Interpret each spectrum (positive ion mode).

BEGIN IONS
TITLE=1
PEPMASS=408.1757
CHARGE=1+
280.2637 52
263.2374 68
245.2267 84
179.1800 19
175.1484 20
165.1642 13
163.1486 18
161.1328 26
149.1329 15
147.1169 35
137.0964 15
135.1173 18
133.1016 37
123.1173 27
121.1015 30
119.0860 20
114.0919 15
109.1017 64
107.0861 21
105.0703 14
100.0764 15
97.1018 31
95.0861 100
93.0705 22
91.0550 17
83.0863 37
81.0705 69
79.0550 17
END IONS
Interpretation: Ranked ion formulas (unconfirmed): C22H31ClNO2S+ (94% of fragment height). Fragments with one fitting formula: 165.1642 C12H21+, 163.1486 C12H19+, 161.1328 C12H17+, 149.1329 C11H17+, 147.1169 C11H15+, 135.1173 C10H15+, 133.1016 C10H13+, 123.1173 C9H15+, 121.1015 C9H13+, 119.0860 C9H11+, 114.0919 C6H12NO+, 109.1017 C8H13+, 107.0861 C8H11+, 105.0703 C8H9+, 100.0764 C5H10NO+, 97.1018 C7H13+, 95.0861 C7H11+, 93.0705 C7H9+, 91.0550 C7H7+, 83.0863 C6H11+, 81.0705 C6H9+, 79.0550 C6H7+. Possible markers: 91.0550 (benzyl or tropylium). RT 8.2 min.

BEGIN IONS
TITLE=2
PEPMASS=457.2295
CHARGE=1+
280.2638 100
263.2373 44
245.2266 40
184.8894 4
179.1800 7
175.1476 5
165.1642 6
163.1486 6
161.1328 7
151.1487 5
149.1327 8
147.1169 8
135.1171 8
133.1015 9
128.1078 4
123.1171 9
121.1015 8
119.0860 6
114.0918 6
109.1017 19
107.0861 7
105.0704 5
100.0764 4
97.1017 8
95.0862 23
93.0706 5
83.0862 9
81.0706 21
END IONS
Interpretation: Ranked ion formulas (unconfirmed): C20H33N4O8+ (100% of fragment height). Fragments with one fitting formula: 165.1642 C12H21+, 163.1486 C12H19+, 161.1328 C12H17+, 149.1327 C11H17+, 147.1169 C11H15+, 135.1171 C10H15+, 133.1015 C10H13+, 123.1171 C9H15+, 121.1015 C9H13+, 119.0860 C9H11+, 114.0918 C6H12NO+, 109.1017 C8H13+, 107.0861 C8H11+, 97.1017 C7H13+, 95.0862 C7H11+, 83.0862 C6H11+, 81.0706 C6H9+. RT 8.2 min.

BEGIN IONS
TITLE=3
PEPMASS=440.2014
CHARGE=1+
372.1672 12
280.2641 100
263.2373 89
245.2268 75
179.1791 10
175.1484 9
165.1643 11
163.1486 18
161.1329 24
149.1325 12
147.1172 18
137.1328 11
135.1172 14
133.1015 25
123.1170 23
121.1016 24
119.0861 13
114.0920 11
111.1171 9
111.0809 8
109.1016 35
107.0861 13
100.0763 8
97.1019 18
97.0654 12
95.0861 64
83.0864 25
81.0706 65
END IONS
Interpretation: Fragments with one fitting formula: 165.1643 C12H21+, 163.1486 C12H19+, 161.1329 C12H17+, 149.1325 C11H17+, 147.1172 C11H15+, 137.1328 C10H17+, 135.1172 C10H15+, 133.1015 C10H13+, 123.1170 C9H15+, 121.1016 C9H13+, 119.0861 C9H11+, 114.0920 C6H12NO+, 111.1171 C8H15+, 111.0809 C7H11O+, 109.1016 C8H13+, 107.0861 C8H11+, 100.0763 C5H10NO+, 97.1019 C7H13+, 97.0654 C6H9O+, 95.0861 C7H11+, 83.0864 C6H11+, 81.0706 C6H9+. RT 8.2 min.

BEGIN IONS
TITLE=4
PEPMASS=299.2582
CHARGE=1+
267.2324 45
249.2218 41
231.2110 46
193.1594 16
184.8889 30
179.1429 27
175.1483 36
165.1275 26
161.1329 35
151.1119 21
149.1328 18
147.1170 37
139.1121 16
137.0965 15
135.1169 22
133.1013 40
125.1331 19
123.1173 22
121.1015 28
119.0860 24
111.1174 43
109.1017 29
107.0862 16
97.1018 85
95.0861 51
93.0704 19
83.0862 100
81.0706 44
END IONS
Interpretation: A weak lead: FA 17:1;O methyl ester, C18H34O3, [M+H]+. Confidence 0.60. RT 8.3 min.
Assigned peaks: 81.0706 C6H9+; 83.0862 C6H11+; 93.0704 C7H9+; 95.0861 C7H11+; 97.1018 C7H13+; 107.0862 C8H11+ loss of C10H24O3; 109.1017 C8H13+ loss of C10H22O3; 111.1174 C8H15+ loss of C10H20O3; 119.0860 C9H11+ loss of C9H24O3; 121.1015 C9H13+ loss of C9H22O3; 123.1173 C9H15+ loss of C9H20O3; 125.1331 C9H17+ loss of C9H18O3; 133.1013 C10H13+ loss of C8H22O3; 135.1169 C10H15+ loss of C8H20O3; 137.0965 C9H13O+ loss of C9H22O2; 139.1121 C9H15O+ loss of C9H20O2; 147.1170 C11H15+ loss of C7H20O3; 149.1328 C11H17+ loss of C7H18O3; 151.1119 C10H15O+ loss of C8H20O2; 161.1329 C12H17+ loss of C6H18O3; 231.2110 C17H27+ loss of CH8O3; 249.2218 C17H29O+ loss of CH6O2; 267.2324 C17H31O2+ loss of CH4O

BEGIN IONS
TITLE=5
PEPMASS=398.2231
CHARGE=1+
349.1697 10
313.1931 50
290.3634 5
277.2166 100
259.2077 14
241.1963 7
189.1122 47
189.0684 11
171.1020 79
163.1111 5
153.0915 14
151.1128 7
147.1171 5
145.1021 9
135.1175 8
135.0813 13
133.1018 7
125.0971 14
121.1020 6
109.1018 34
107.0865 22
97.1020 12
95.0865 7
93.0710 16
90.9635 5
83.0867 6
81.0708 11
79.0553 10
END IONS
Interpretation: Fragments with one fitting formula: 151.1128 C10H15O+, 147.1171 C11H15+, 145.1021 C11H13+, 135.1175 C10H15+, 135.0813 C9H11O+, 133.1018 C10H13+, 125.0971 C8H13O+, 121.1020 C9H13+, 109.1018 C8H13+, 107.0865 C8H11+, 97.1020 C7H13+, 95.0865 C7H11+, 93.0710 C7H9+, 81.0708 C6H9+, 79.0553 C6H7+. RT 8.5 min.

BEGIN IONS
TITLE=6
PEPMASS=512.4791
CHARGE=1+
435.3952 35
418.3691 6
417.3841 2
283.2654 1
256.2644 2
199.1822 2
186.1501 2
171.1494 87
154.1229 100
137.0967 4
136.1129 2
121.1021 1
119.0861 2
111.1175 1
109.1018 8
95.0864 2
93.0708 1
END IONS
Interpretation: Ranked ion formulas (unconfirmed): C30H62N3O3+ (95% of fragment height). The first would be C30H61N3O3 as [M+H]+. Under C30H62N3O3+: assigned ions: 435.3952 C27H51N2O2+, 171.1494 C9H19N2O+, 154.1229 C9H16NO+, 109.1018 C8H13+. RT 8.7 min.

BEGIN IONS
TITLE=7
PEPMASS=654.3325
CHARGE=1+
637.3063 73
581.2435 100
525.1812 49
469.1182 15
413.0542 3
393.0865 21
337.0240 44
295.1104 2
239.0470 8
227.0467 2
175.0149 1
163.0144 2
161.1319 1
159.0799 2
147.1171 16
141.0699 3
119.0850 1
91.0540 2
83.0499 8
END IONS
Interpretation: Tentatively CC(C)(C)c1ccc(OP2(=O)OCC3(CO2)COP(=O)(Oc2ccc(C(C)(C)C)cc2C(C)(C)C)OC3)c(C(C)(C)C)c1 (C33H50O8P2, [M+NH4]+). Likely class: Organic phosphoric acids and derivatives. Confidence 0.66. RT 8.7 min.
Assigned peaks: 83.0499 C5H7O+; 147.1171 C11H15+; 239.0470 C11H12O4P+; 337.0240 C11H15O8P2+; 393.0865 C15H23O8P2+; 469.1182 C21H27O8P2+ loss of C12H27N; 525.1812 C25H35O8P2+ loss of C8H19N; 581.2435 C29H43O8P2+ loss of C4H11N; 637.3063 C33H51O8P2+ loss of NH3
Structure candidates for C33H50O8P2 [M+NH4]+, most likely first: CC(C)(C)c1ccc(OP2(=O)OCC3(CO2)COP(=O)(Oc2ccc(C(C)(C)C)cc2C(C)(C)C)OC3)c(C(C)(C)C)c1: 0.66; not listed: 0.34

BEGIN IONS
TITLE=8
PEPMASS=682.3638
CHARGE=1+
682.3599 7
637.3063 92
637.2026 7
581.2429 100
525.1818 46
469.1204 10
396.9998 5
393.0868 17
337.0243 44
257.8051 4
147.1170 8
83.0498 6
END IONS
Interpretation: Ranked ion formulas (unconfirmed): C35H58NO8P2+ (87% of fragment height). Precursor loses C2H7N to 637.3063. Fragments with one fitting formula: 147.1170 C11H15+, 83.0498 C5H7O+. RT 8.7 min.

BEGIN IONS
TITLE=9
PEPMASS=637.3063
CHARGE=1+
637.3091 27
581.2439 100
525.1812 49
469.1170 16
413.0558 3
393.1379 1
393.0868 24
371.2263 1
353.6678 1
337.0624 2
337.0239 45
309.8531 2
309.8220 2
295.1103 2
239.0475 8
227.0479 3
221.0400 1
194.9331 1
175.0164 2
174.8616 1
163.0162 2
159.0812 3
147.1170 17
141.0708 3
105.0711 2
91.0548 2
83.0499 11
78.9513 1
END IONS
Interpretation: Tentatively CC(C)(C)c1ccc(OP2(=O)OCC3(CO2)COP(=O)(Oc2ccc(C(C)(C)C)cc2C(C)(C)C)OC3)c(C(C)(C)C)c1 (C33H50O8P2, [M+H]+). Likely class: Organic phosphoric acids and derivatives. Confidence 0.64. RT 8.7 min.
Assigned peaks: 83.0499 C5H7O+; 147.1170 C11H15+; 239.0475 C11H12O4P+; 337.0239 C11H15O8P2+; 393.0868 C15H23O8P2+; 525.1812 C25H35O8P2+ loss of C8H16; 581.2439 C29H43O8P2+ loss of C4H8; 637.3091 C33H51O8P2+ precursor
Structure candidates for C33H50O8P2 [M+H]+, most likely first: CC(C)(C)c1ccc(OP2(=O)OCC3(CO2)COP(=O)(Oc2ccc(C(C)(C)C)cc2C(C)(C)C)OC3)c(C(C)(C)C)c1: 0.64; not listed: 0.36

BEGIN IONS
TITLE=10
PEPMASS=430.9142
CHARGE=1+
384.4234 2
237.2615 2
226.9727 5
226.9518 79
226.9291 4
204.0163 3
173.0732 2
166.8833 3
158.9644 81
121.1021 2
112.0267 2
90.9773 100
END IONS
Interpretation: Probably not a sample metabolite as such: salt cluster ion, C6H6O12Na7+. Confidence 0.84. RT 8.9 min.

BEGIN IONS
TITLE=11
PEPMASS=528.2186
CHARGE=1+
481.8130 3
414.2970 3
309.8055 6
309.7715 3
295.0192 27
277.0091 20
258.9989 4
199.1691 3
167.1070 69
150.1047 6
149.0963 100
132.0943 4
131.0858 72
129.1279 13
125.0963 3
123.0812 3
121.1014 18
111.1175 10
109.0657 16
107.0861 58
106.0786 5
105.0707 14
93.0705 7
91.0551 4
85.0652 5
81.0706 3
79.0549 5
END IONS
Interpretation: Ranked ion formulas (unconfirmed): C23H34N3O11+ (92% of fragment height). Fragments with one fitting formula: 131.0858 C10H11+, 129.1279 C8H17O+, 121.1014 C9H13+, 111.1175 C8H15+, 109.0657 C7H9O+, 107.0861 C8H11+, 105.0707 C8H9+, 93.0705 C7H9+, 79.0549 C6H7+. RT 8.9 min.

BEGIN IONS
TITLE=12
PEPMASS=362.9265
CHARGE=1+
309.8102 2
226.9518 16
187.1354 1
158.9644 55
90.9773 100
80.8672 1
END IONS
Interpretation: Probably not a sample metabolite as such: salt cluster ion, C5H5O10Na6+. Confidence 0.94. RT 9.4 min.

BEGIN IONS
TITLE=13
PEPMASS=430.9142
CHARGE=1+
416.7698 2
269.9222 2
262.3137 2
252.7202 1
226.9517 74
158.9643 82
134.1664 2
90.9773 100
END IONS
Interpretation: Probably not a sample metabolite as such: salt cluster ion, C6H6O12Na7+. Confidence 0.84. RT 9.6 min.

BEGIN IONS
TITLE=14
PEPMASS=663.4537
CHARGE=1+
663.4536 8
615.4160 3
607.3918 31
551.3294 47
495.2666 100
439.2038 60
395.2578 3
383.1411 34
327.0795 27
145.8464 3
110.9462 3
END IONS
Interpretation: Likely Tris(2,4-di-tert-butylphenyl)phosphate, CC(C)(C)c1ccc(OP(=O)(Oc2ccc(C(C)(C)C)cc2C(C)(C)C)Oc2ccc(C(C)(C)C)cc2C(C)(C)C)c(C(C)(C)C)c1 (C42H63O4P, [M+H]+). Likely class: Organic phosphoric acids and derivatives. Confidence 0.77. RT 9.7 min.
Assigned peaks: 327.0795 C18H16O4P+; 383.1411 C22H24O4P+; 439.2038 C26H32O4P+; 495.2666 C30H40O4P+ loss of C12H24; 551.3294 C34H48O4P+ loss of C8H16; 607.3918 C38H56O4P+ loss of C4H8; 663.4536 C42H64O4P+ precursor
Structure candidates for C42H63O4P [M+H]+, most likely first: Tris(2,4-di-tert-butylphenyl)phosphate, CC(C)(C)c1ccc(OP(=O)(Oc2ccc(C(C)(C)C)cc2C(C)(C)C)Oc2ccc(C(C)(C)C)cc2C(C)(C)C)c(C(C)(C)C)c1: 0.77; tris(3,5-ditert-butylphenyl) phosphate, CC(C)(C)c1cc(OP(=O)(Oc2cc(C(C)(C)C)cc(C(C)(C)C)c2)Oc2cc(C(C)(C)C)cc(C(C)(C)C)c2)cc(C(C)(C)C)c1: 0.04; not listed: 0.19

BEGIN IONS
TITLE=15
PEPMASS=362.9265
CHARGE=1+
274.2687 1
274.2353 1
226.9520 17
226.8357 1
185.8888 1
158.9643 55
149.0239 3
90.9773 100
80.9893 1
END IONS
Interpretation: Probably not a sample metabolite as such: salt cluster ion, C5H5O10Na6+. Confidence 0.94. RT 9.8 min.

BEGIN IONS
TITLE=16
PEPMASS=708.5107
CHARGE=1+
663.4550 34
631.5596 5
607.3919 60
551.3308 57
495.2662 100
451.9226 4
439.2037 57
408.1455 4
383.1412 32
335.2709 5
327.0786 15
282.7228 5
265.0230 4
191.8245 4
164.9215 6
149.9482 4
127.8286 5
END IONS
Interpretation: Ranked ion formulas (unconfirmed): C46H66N3O3+ (72% of fragment height). Precursor loses C2H7N to 663.4550. RT 9.8 min.

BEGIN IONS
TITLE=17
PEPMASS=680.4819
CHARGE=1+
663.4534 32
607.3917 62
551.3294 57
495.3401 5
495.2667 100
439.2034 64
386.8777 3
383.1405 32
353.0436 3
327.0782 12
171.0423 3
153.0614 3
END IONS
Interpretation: Likely Tris(2,4-di-tert-butylphenyl)phosphate, CC(C)(C)c1ccc(OP(=O)(Oc2ccc(C(C)(C)C)cc2C(C)(C)C)Oc2ccc(C(C)(C)C)cc2C(C)(C)C)c(C(C)(C)C)c1 (C42H63O4P, [M+NH4]+). Likely class: Organic phosphoric acids and derivatives. Confidence 0.84. RT 9.9 min.
Assigned peaks: 327.0782 C18H16O4P+; 439.2034 C26H32O4P+; 495.2667 C30H40O4P+ loss of C12H27N; 551.3294 C34H48O4P+ loss of C8H19N; 607.3917 C38H56O4P+ loss of C4H11N
Structure candidates for C42H63O4P [M+NH4]+, most likely first: Tris(2,4-di-tert-butylphenyl)phosphate, CC(C)(C)c1ccc(OP(=O)(Oc2ccc(C(C)(C)C)cc2C(C)(C)C)Oc2ccc(C(C)(C)C)cc2C(C)(C)C)c(C(C)(C)C)c1: 0.84; not listed: 0.16

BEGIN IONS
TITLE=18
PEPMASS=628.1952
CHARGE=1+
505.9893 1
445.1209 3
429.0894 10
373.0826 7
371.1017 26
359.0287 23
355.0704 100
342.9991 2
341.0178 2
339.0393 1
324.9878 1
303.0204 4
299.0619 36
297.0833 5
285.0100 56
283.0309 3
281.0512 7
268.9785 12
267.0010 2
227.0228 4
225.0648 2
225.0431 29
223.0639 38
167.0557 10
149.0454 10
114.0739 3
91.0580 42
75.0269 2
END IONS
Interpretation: Likely siloxane background ion. Confidence 0.95. RT 10.0 min.

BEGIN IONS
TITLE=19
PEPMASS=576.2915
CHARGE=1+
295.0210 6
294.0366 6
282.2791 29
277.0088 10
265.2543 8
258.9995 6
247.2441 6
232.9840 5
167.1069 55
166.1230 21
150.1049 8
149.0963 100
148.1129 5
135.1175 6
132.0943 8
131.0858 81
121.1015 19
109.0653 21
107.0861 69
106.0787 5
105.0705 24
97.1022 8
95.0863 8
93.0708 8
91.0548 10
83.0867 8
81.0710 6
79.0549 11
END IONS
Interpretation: Fragments with one fitting formula: 148.1129 C10H14N+, 135.1175 C10H15+, 131.0858 C10H11+, 121.1015 C9H13+, 109.0653 C7H9O+, 107.0861 C8H11+, 105.0705 C8H9+, 97.1022 C7H13+, 95.0863 C7H11+, 93.0708 C7H9+, 91.0548 C7H7+, 79.0549 C6H7+. RT 10.0 min.

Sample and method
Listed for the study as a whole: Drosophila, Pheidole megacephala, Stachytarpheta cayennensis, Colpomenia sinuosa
MS platform: Q Exactive
Method: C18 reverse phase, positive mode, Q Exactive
Latitude and longitude as deposited: 21.65 N, 158.07 W
Extract: methanol (100%)
Material: seawater dissolved organic matter
Project: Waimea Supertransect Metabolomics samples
